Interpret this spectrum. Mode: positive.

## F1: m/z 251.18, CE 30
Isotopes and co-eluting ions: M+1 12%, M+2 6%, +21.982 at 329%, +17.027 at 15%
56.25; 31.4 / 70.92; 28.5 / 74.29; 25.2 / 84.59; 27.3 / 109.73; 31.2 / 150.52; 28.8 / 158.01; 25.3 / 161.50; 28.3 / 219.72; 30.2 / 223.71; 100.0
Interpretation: The ion is C12H27O5+. This scan alone may not settle the call. Eluted at 1.1 min.

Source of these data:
MS platform: Thermo Q Exactive HF-X Orbitrap
This injection: method: reversed phase C30, polarity switching; run type: pooled QC; chromatography: Reversed phase; Thermo Accucore C30 (150 x 2.1 mm, 2.6 µm); sec fraction: QC Pool; material: Blood (plasma); sample source: Plasma VLDL Fraction
Data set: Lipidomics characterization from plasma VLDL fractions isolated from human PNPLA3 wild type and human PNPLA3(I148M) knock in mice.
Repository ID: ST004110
